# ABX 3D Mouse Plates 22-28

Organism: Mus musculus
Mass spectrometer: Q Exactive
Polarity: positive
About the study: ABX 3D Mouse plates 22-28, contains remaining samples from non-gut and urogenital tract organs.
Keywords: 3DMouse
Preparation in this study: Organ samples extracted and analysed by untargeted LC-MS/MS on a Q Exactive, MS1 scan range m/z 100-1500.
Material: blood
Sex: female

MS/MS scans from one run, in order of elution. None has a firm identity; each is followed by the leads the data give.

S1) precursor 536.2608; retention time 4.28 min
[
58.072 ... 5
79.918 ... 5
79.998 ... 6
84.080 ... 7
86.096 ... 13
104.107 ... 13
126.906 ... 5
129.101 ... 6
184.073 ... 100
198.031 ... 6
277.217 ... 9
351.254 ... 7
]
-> Best ion formula, uncertain: C24H43NO10P+. Likely class: Glycerophospholipids. Confidence 0.59.
Annotated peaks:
  351.254 = C21H35O4+
  277.217 = C18H29O2+
  198.031 = C8H9NO3P+
  184.073 = C5H15NO4P+
  104.107 = C5H14NO+
  86.096 = C5H12N+
  84.080 = C5H10N+

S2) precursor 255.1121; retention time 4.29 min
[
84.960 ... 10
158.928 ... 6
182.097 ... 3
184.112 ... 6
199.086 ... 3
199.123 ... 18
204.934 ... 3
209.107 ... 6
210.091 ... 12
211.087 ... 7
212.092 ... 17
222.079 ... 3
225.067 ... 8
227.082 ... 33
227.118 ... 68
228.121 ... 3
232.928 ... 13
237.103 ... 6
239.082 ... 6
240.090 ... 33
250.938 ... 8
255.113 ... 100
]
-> C15H15N2O2+; most likely C15H14N2O2 as [M+H]+. No structure assigned. Confidence 0.81.
Annotated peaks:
  255.113 = C15H15N2O2+ (precursor)
  240.090 = C14H12N2O2+•
  239.082 = C14H11N2O2+ (CH4 lost)
  237.103 = C15H13N2O+ (H2O lost)
  227.118 = C14H15N2O+ (CO lost)
  211.087 = C13H11N2O+ (C2H4O lost)
  210.091 = C14H12NO+ (CH3NO lost)
  209.107 = C14H13N2+ (CH2O2 lost)
  199.123 = C13H15N2+ (C2O2 lost)
  199.086 = C12H11N2O+ (C3H4O lost)
  184.112 = C13H14N+ (C2HNO2 lost)
  182.097 = C13H12N+ (C2H3NO2 lost)

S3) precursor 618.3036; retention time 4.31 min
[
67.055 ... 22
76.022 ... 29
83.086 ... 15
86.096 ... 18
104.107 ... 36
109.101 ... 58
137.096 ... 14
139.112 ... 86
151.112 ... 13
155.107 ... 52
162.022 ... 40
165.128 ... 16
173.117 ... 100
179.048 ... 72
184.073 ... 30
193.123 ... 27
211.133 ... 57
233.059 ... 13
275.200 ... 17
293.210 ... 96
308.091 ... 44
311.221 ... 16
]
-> By mass alone: 173.117 C9H17O3+, 165.128 C11H17O+, 155.107 C9H15O2+, 151.112 C10H15O+, 139.112 C9H15O+, 137.096 C9H13O+, 109.101 C8H13+, 104.107 C5H14NO+, 86.096 C5H12N+, 83.086 C6H11+, 67.055 C5H7+. Tentative formulas, best first: C28H48N3O10S+ (100% of fragment height); C36H44NO8+ (91% of fragment height).

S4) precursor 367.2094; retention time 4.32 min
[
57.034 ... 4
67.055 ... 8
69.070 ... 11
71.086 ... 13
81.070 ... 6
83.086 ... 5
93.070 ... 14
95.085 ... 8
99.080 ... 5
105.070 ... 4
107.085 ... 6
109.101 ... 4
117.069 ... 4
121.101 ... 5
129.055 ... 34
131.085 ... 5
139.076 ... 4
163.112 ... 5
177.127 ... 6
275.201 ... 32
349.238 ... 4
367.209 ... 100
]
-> Best ion formula, uncertain: C20H31O6+. This ion alone may not settle the call. Confidence 0.56.
Annotated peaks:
  367.209 = C20H31O6+ (precursor)
  275.201 = C18H27O2+ (C2H4O4 lost)
  177.127 = C12H17O+
  163.112 = C11H15O+
  139.076 = C8H11O2+
  131.085 = C10H11+
  129.055 = C6H9O3+
  121.101 = C9H13+
  117.069 = C9H9+
  109.101 = C8H13+
  107.085 = C8H11+
  105.070 = C8H9+
  99.080 = C6H11O+
  95.085 = C7H11+
  93.070 = C7H9+
  83.086 = C6H11+
  81.070 = C6H9+
  71.086 = C5H11+
  69.070 = C5H9+
  67.055 = C5H7+
  57.034 = C3H5O+

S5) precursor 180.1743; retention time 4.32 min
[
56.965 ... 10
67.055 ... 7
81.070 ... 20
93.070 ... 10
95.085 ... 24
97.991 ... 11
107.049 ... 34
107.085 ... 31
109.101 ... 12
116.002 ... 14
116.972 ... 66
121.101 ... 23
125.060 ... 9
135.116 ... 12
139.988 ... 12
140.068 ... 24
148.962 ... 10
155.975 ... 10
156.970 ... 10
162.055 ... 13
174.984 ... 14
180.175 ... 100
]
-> Best ion formula, uncertain: C12H22N+. May be an in-source fragment.

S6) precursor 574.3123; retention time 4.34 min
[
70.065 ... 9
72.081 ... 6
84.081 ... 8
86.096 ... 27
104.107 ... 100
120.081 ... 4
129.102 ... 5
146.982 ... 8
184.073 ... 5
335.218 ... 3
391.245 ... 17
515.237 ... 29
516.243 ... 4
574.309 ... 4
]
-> Tentatively the lipid LPC 18:2;O2 (C26H50NO9P, [M+Na]+). Confidence 0.78.
Annotated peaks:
  574.309 = C26H50NNaO9P+ (precursor)
  515.237 = C23H41NaO9P+ (C3H9N lost)
  391.245 = C21H36NaO5+
  146.982 = C2H5NaO4P+
  120.081 = C8H10N+
  104.107 = C5H14NO+
  86.096 = C5H12N+
  84.081 = C5H10N+
  72.081 = C4H10N+
  70.065 = C4H8N+

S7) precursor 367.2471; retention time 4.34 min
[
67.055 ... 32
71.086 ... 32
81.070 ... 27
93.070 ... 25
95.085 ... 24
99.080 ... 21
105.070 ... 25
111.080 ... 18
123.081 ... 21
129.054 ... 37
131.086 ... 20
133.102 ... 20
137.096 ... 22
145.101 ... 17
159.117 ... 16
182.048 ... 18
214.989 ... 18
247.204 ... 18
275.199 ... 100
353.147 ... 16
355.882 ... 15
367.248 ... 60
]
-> Tentatively the lipid MG 18:4;O (C21H34O5, [M+H]+). Confidence 0.57.
Annotated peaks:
  367.248 = C21H35O5+ (precursor)
  275.199 = C18H27O2+ (C3H8O3 lost)
  159.117 = C12H15+
  145.101 = C11H13+
  137.096 = C9H13O+
  133.102 = C10H13+
  131.086 = C10H11+
  129.054 = C6H9O3+
  123.081 = C8H11O+
  111.080 = C7H11O+
  105.070 = C8H9+
  99.080 = C6H11O+
  95.085 = C7H11+
  93.070 = C7H9+
  81.070 = C6H9+
  71.086 = C5H11+
  67.055 = C5H7+

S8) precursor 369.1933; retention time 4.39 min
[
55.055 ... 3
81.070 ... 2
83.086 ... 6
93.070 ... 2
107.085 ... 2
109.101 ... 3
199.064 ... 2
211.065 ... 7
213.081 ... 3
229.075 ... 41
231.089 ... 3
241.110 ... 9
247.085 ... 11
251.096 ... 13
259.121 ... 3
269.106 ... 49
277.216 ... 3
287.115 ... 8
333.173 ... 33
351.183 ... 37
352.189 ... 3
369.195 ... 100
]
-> Mass differences fit H2O to 351.183, 2 H2O to 333.173. By mass alone: 109.101 C8H13+, 107.085 C8H11+, 93.070 C7H9+, 83.086 C6H11+, 81.070 C6H9+, 55.055 C4H7+.

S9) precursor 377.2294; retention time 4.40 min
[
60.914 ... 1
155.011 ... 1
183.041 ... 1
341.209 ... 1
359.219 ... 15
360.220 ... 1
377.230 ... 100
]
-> [M+Na]+ of C20H34O5; best candidate, uncertain: dinoprost, CCCCCC(O)C=CC1C(O)CC(O)C1CC=CCCCC(=O)O. Likely class: Fatty Acyls. Confidence 0.68.
Chance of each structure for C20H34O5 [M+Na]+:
  dinoprost, CCCCCC(O)C=CC1C(O)CC(O)C1CC=CCCCC(=O)O (0.68)
  5-F2c-IsoP, CCCCCC=CCC1C(O)CC(O)C1C=CC(O)CCCC(=O)O (0.05)
  CCCCCC1C(=O)CC(O)C1C=CC(O)CCCCCCC(=O)O (0.04)
  CCC(O)C=CC1C(O)CC(O)C1CC=CCCCCCCC(=O)O (0.04)
  other (0.19)
Annotated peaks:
  377.230 = C20H34NaO5+ (precursor)
  359.219 = C20H32NaO4+ (H2O lost)

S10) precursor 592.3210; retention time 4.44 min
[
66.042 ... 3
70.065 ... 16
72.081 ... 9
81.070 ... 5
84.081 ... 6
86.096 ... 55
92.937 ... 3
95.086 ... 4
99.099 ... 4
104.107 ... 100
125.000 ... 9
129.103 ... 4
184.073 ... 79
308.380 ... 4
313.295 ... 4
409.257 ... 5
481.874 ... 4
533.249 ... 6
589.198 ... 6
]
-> Tentatively the lipid LPC 18:1;O3 (C26H52NO10P, [M+Na]+). This scan alone may not settle the call. Confidence 0.51.
Annotated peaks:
  533.249 = C23H43NaO10P+ (C3H9N lost)
  104.107 = C5H14NO+
  95.086 = C7H11+
  86.096 = C5H12N+
  84.081 = C5H10N+
  81.070 = C6H9+
  72.081 = C4H10N+
  70.065 = C4H8N+

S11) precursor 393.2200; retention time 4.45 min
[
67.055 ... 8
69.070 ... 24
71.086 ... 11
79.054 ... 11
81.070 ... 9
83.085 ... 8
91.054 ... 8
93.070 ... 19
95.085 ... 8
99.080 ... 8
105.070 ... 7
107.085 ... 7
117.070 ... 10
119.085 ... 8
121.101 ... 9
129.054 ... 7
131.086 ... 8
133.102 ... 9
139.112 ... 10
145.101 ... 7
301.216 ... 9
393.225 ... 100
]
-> By mass alone: 145.101 C11H13+, 139.112 C9H15O+, 133.102 C10H13+, 131.086 C10H11+, 121.101 C9H13+, 119.085 C9H11+, 117.070 C9H9+, 107.085 C8H11+, 105.070 C8H9+, 99.080 C6H11O+, 95.085 C7H11+, 93.070 C7H9+, 91.054 C7H7+, 83.085 C6H11+, 81.070 C6H9+, 79.054 C6H7+, 71.086 C5H11+, 69.070 C5H9+, 67.055 C5H7+.

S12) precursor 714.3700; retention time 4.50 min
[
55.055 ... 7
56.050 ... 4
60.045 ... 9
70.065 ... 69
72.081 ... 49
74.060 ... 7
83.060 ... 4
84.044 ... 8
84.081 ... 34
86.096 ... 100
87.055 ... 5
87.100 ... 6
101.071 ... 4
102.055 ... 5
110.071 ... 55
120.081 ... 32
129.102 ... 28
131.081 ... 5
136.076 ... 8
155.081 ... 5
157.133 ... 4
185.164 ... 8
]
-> By mass alone: 155.081 C7H11N2O2+, 136.076 C8H10NO+, 131.081 C5H11N2O2+, 129.102 C6H13N2O+, 120.081 C8H10N+, 110.071 C5H8N3+, 102.055 C4H8NO2+, 86.096 C5H12N+, 84.081 C5H10N+, 84.044 C4H6NO+, 74.060 C3H8NO+, 72.081 C4H10N+, 70.065 C4H8N+, 60.045 C2H6NO+, 55.055 C4H7+.

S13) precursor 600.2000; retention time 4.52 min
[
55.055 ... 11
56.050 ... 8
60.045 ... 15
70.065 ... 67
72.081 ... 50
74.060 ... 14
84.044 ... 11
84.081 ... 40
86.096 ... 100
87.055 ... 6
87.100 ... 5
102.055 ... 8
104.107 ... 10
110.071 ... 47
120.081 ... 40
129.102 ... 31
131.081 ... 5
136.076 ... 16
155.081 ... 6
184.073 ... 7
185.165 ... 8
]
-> By mass alone: 136.076 C8H10NO+, 131.081 C5H11N2O2+, 129.102 C6H13N2O+, 120.081 C8H10N+, 110.071 C5H8N3+, 104.107 C5H14NO+, 102.055 C4H8NO2+, 87.055 C3H7N2O+, 86.096 C5H12N+, 84.081 C5H10N+, 84.044 C4H6NO+, 74.060 C3H8NO+, 72.081 C4H10N+, 70.065 C4H8N+, 60.045 C2H6NO+, 56.050 C3H6N+, 55.055 C4H7+. Tentative formulas, best first: C29H34N3O9S+ (100% of fragment height).

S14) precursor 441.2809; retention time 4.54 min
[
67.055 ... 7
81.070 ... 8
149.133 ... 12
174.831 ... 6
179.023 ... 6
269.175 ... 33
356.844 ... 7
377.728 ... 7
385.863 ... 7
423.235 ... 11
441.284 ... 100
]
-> By mass alone: 149.133 C11H17+, 81.070 C6H9+, 67.055 C5H7+.

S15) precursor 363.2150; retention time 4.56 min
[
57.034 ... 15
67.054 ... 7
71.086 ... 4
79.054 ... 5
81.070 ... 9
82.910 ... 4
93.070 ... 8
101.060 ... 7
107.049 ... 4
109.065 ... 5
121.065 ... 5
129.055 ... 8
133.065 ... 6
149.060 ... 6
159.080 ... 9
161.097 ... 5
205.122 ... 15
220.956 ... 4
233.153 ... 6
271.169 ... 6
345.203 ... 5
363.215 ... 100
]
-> Best ion formula, uncertain: C21H31O5+. Confidence 0.79.
Annotated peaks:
  363.215 = C21H31O5+ (precursor)
  271.169 = C18H23O2+ (C3H8O3 lost)
  233.153 = C15H21O2+
  205.122 = C13H17O2+
  161.097 = C11H13O+
  159.080 = C11H11O+
  149.060 = C9H9O2+
  133.065 = C9H9O+
  129.055 = C6H9O3+
  121.065 = C8H9O+
  109.065 = C7H9O+
  107.049 = C7H7O+
  101.060 = C5H9O2+
  93.070 = C7H9+
  81.070 = C6H9+
  79.054 = C6H7+
  71.086 = C5H11+
  67.054 = C5H7+
  57.034 = C3H5O+

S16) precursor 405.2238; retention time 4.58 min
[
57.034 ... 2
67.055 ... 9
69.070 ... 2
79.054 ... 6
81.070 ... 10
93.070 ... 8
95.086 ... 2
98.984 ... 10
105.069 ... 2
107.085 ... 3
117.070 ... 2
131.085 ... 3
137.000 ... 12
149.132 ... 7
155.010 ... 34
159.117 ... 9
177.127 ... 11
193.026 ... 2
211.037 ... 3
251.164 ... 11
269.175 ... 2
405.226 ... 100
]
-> By mass alone: 159.117 C12H15+, 149.132 C11H17+, 131.085 C10H11+, 117.070 C9H9+, 107.085 C8H11+, 105.069 C8H9+, 95.086 C7H11+, 93.070 C7H9+, 81.070 C6H9+, 79.054 C6H7+, 69.070 C5H9+, 67.055 C5H7+, 57.034 C3H5O+. Tentative formulas, best first: C21H34NaO6+ (100% of fragment height).

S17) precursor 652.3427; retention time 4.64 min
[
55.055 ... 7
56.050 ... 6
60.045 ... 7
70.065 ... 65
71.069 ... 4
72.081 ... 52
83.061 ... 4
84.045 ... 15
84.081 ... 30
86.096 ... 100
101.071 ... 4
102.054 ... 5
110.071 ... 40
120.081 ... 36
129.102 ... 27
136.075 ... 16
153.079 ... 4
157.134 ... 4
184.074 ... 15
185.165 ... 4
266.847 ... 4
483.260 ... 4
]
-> By mass alone: 136.075 C8H10NO+, 120.081 C8H10N+, 110.071 C5H8N3+, 102.054 C4H8NO2+, 86.096 C5H12N+, 84.081 C5H10N+, 84.045 C4H6NO+, 72.081 C4H10N+, 70.065 C4H8N+, 60.045 C2H6NO+, 56.050 C3H6N+, 55.055 C4H7+.

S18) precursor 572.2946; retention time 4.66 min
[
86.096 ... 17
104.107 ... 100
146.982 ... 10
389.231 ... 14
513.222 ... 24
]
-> Best ion formula, uncertain: C26H48NNaO9P+. Confidence 0.56.
Annotated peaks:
  513.222 = C23H39NaO9P+ (C3H9N lost)
  146.982 = C2H5NaO4P+
  104.107 = C5H14NO+
  86.096 = C5H12N+

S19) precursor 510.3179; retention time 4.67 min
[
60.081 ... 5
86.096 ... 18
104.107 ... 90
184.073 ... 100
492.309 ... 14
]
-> Tentatively the lipid LPC 16:1;O (C24H48NO8P, [M+H]+). Confidence 0.95.
Annotated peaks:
  492.309 = C24H47NO7P+ (H2O lost)
  184.073 = C5H15NO4P+
  104.107 = C5H14NO+
  86.096 = C5H12N+
  60.081 = C3H10N+

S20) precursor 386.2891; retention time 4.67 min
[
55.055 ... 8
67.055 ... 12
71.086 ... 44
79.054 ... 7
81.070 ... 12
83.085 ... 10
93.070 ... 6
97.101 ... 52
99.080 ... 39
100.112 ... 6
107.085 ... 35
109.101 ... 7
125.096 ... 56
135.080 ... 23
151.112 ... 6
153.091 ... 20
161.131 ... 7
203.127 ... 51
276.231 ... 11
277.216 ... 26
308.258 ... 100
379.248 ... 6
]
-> Tentative formulas, best first: C21H40NO5+ (97% of fragment height). Under C21H40NO5+: main product ions: 308.258 C19H34NO2+, 277.216 C18H29O2+, 276.231 C18H30NO+, 203.127 C10H19O4+, 153.091 C9H13O2+, 151.112 C10H15O+, 135.080 C9H11O+, 125.096 C8H13O+, 109.101 C8H13+, 107.085 C8H11+, 100.112 C6H14N+, 99.080 C6H11O+, 97.101 C7H13+, 93.070 C7H9+, 83.085 C6H11+, 81.070 C6H9+, 79.054 C6H7+, 71.086 C5H11+, 67.055 C5H7+, 55.055 C4H7+.

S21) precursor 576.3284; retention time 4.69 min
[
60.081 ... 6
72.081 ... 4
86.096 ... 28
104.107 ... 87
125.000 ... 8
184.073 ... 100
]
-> C28H51NO9P+; most likely C28H50NO9P as [M+H]+. No structure assigned. Likely class: Glycerophospholipids. Confidence 0.98.
Annotated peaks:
  184.073 = C5H15NO4P+
  125.000 = C2H6O4P+
  104.107 = C5H14NO+
  86.096 = C5H12N+
  60.081 = C3H10N+

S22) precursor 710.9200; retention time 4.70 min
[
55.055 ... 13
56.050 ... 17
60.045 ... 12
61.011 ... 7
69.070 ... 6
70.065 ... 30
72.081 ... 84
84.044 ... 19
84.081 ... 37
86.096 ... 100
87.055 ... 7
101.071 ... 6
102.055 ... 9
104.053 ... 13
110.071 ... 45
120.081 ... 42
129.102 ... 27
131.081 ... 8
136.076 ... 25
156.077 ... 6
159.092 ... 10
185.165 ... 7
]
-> By mass alone: 159.092 C10H11N2+, 156.077 C6H10N3O2+, 136.076 C8H10NO+, 131.081 C5H11N2O2+, 129.102 C6H13N2O+, 120.081 C8H10N+, 110.071 C5H8N3+, 102.055 C4H8NO2+, 101.071 C4H9N2O+, 87.055 C3H7N2O+, 86.096 C5H12N+, 84.081 C5H10N+, 84.044 C4H6NO+, 72.081 C4H10N+, 70.065 C4H8N+, 69.070 C5H9+, 60.045 C2H6NO+, 56.050 C3H6N+, 55.055 C4H7+.
